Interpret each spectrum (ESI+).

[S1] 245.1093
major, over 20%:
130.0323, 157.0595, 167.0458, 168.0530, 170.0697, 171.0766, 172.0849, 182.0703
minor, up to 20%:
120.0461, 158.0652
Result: No confident formula. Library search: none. Observed at 139 s.

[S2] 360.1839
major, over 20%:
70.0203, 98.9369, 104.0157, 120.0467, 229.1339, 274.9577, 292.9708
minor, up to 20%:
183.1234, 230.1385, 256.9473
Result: No confident formula. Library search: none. Observed at 157 s.

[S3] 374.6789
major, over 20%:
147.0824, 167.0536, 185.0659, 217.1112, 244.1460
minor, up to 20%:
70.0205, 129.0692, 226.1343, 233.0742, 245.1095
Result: Low-mass fragments fit 129.0692 C10H9+. No confident formula. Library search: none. Observed at 164 s.

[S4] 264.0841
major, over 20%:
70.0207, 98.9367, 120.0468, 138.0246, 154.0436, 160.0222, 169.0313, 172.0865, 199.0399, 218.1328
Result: Low-mass fragments fit 172.0865 C10H10N3+. No confident formula. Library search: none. Observed at 172 s.

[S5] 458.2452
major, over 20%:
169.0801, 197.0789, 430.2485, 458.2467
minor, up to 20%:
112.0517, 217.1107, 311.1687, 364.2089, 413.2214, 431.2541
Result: Neutral losses: CO to 430.2485, CH3NO to 413.2214. No confident formula. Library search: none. Observed at 180 s.

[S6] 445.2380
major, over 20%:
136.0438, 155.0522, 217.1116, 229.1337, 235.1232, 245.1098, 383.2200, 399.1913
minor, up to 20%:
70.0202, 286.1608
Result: Probably not a sample metabolite as such: magnesium adduct ion, MgC17H38N2O8Na+. (p = 0.53). Observed at 203 s.

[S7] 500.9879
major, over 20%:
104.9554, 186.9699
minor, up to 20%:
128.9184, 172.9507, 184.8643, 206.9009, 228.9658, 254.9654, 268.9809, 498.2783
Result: Reads as inorganic or metal-containing ion. (p = 0.80). Observed at 363 s.

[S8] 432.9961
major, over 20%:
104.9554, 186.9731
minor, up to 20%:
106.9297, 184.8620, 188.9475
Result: Reads as inorganic or metal-containing ion. (p = 0.80). Observed at 363 s.

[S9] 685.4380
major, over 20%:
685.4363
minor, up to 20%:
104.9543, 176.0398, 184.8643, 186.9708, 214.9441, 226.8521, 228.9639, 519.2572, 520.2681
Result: Ion formula C42H63NaO4P+; adduct and structure open. This ion alone may not settle the call. Observed at 386 s.

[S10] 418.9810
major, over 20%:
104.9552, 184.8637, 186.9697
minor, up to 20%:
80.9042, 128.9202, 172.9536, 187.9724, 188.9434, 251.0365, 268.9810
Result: Reads as inorganic or metal-containing ion. (p = 0.80). Observed at 387 s.

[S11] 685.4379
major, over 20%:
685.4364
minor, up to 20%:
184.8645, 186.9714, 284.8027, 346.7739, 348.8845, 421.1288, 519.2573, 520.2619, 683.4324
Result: Best ion formula, uncertain: C42H63NaO4P+. This ion alone may not settle the call. Observed at 410 s.

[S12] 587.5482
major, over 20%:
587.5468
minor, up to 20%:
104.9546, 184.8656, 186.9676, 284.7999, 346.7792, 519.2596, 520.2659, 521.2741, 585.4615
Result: Reads as inorganic or metal-containing ion. A better scan would help confirm this. (p = 0.78). Observed at 416 s.

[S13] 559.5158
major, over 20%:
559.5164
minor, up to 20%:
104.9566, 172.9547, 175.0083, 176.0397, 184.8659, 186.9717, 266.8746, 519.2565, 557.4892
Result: Reads as inorganic or metal-containing ion. (p = 0.80). Observed at 456 s.

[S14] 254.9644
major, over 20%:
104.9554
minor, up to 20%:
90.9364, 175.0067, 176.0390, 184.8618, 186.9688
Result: Reads as inorganic or metal-containing ion. (p = 0.80). Observed at 462 s.

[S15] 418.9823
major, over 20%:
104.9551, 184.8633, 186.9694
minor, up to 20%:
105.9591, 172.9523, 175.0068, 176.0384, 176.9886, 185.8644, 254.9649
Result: Reads as inorganic or metal-containing ion. (p = 0.80). Observed at 463 s.

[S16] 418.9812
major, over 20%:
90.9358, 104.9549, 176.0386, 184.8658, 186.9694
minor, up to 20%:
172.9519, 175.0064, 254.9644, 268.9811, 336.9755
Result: Reads as inorganic or metal-containing ion. (p = 0.80). Observed at 487 s.

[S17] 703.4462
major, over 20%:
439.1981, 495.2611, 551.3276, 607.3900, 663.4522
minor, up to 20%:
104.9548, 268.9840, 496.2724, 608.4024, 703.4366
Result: Best ion formula, uncertain: C42H65NaO5P+. (p = 0.87). Observed at 509 s.

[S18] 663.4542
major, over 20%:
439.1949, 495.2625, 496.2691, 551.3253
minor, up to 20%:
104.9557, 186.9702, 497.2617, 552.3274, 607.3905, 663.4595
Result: Neutral losses: C4H8 to 607.3905. Best ion formula, uncertain: C42H64O4P+. This spectrum alone may not be enough to confirm it. Observed at 510 s.

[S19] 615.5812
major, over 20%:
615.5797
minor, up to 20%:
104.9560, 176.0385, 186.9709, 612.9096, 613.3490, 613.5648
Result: Reads as inorganic or metal-containing ion. (p = 0.80). Observed at 538 s.

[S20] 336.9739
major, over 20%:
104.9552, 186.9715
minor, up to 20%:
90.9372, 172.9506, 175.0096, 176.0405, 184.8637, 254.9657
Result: Reads as inorganic or metal-containing ion. (p = 0.80). Observed at 546 s.

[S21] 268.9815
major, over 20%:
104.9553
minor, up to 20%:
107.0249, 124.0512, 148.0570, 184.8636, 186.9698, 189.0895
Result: Reads as inorganic or metal-containing ion. (p = 0.80). Observed at 555 s.

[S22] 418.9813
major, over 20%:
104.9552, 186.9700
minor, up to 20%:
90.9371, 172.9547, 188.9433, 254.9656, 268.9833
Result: Reads as inorganic or metal-containing ion. (p = 0.80). Observed at 568 s.

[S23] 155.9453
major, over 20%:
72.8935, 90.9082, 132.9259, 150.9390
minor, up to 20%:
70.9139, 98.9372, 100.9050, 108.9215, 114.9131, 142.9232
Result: Reads as inorganic or metal-containing ion. (p = 0.80). Observed at 574 s.

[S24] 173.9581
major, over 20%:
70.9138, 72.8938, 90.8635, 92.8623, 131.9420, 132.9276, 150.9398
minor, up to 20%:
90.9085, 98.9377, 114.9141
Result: Reads as inorganic or metal-containing ion. (p = 0.80). Observed at 577 s.

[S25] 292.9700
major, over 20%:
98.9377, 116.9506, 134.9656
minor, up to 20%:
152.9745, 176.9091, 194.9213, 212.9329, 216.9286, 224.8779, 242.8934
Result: Reads as inorganic or metal-containing ion. (p = 0.80). Observed at 580 s.

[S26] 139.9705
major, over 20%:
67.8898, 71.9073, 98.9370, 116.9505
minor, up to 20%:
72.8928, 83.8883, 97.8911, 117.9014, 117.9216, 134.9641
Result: Reads as inorganic or metal-containing ion. (p = 0.80). Observed at 581 s.

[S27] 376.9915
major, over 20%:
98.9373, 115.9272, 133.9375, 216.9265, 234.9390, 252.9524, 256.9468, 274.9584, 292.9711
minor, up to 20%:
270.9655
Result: Reads as inorganic or metal-containing ion. (p = 0.80). Observed at 585 s.

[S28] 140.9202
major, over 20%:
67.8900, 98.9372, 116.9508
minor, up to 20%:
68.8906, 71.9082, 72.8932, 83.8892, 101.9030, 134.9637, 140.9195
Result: Reads as inorganic or metal-containing ion. (p = 0.80). Observed at 586 s.

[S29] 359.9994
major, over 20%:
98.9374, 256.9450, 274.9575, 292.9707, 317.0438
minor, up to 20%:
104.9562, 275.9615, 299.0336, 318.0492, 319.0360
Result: Reads as inorganic or metal-containing ion. (p = 0.80). Observed at 588 s.

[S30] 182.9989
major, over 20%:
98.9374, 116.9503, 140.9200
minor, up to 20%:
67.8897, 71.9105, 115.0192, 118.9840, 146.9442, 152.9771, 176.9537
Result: Reads as inorganic or metal-containing ion. (p = 0.80). Observed at 592 s.

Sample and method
Sample origin: Paenibacillus
Acquired on: impact HD
Sample: medium: BHI; material: bacterial culture extract; time: 96 h
Project: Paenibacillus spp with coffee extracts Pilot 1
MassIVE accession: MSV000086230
